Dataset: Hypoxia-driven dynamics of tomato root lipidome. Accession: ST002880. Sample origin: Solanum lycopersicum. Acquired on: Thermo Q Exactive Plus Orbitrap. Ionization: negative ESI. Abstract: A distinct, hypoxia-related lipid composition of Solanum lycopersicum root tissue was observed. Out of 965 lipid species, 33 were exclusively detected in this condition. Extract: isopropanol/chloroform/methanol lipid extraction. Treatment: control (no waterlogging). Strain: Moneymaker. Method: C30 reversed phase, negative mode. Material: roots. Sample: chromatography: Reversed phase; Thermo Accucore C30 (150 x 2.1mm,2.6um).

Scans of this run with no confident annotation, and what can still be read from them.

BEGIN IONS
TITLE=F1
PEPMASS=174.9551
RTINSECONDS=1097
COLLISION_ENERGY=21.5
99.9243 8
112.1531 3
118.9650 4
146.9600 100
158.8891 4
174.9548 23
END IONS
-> Likely inorganic or metal-containing ion. A better scan would help confirm this.

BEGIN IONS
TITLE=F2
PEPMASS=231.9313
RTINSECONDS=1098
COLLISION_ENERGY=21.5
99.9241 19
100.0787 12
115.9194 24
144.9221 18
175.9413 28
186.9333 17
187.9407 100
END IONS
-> Likely inorganic or metal-containing ion.

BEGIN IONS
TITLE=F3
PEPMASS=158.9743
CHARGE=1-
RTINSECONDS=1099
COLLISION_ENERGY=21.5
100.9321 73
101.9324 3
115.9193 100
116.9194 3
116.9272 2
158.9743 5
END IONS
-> Likely inorganic or metal-containing ion.

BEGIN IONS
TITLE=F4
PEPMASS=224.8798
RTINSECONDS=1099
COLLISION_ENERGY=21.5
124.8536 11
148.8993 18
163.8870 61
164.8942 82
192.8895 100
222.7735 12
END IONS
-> Likely inorganic or metal-containing ion.

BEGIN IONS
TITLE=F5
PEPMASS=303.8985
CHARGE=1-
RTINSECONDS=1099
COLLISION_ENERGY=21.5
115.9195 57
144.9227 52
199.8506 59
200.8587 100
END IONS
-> Likely inorganic or metal-containing ion.

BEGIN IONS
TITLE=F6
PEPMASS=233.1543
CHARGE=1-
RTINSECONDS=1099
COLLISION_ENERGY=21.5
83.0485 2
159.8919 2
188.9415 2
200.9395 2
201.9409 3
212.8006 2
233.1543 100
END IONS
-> Likely inorganic or metal-containing ion.

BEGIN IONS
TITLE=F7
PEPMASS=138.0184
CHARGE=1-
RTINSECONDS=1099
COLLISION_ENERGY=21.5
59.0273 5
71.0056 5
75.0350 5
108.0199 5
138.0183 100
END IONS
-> Likely inorganic or metal-containing ion. A better scan would help confirm this.

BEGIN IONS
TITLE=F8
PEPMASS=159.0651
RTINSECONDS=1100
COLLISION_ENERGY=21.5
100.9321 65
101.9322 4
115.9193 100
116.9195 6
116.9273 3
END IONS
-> Likely inorganic or metal-containing ion. The spectrum may be mixed.

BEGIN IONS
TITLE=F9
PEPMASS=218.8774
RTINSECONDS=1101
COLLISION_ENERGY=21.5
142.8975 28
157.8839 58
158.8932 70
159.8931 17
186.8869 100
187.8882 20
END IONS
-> Likely inorganic or metal-containing ion.

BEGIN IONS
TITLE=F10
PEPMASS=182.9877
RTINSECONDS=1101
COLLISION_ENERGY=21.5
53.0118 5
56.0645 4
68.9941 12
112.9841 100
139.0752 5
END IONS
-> Likely inorganic or metal-containing ion. A better scan would help confirm this.

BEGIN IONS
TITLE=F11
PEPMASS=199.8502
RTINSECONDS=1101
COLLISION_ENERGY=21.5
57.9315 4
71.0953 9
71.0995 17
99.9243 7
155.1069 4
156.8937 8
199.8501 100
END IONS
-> Likely inorganic or metal-containing ion. A better scan would help confirm this.

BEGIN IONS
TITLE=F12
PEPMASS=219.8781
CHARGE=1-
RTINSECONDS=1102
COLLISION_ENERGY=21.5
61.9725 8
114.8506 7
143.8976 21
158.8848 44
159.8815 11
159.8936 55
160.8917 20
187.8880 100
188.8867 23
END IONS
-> Likely inorganic or metal-containing ion.

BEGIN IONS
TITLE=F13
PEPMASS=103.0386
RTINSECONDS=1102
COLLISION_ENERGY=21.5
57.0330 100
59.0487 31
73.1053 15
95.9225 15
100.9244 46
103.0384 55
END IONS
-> Losses from the precursor: CO2 to 59.0487, CH2O2 to 57.0330. Formula: undetermined. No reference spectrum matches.

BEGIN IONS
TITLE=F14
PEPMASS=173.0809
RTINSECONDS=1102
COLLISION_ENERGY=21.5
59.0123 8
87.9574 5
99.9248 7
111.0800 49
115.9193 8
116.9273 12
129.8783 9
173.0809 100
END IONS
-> Likely inorganic or metal-containing ion. A better scan would help confirm this.

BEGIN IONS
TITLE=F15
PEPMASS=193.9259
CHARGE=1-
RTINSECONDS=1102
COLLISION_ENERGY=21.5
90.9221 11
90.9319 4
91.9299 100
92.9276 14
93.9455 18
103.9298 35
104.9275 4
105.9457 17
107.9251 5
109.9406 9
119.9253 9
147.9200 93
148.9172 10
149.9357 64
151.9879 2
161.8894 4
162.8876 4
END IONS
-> Likely inorganic or metal-containing ion.

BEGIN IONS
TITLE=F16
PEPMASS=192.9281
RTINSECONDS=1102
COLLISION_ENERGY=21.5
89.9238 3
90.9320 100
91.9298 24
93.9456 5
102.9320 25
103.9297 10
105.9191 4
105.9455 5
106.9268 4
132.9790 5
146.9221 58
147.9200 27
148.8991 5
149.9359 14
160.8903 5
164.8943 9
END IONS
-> Likely inorganic or metal-containing ion.
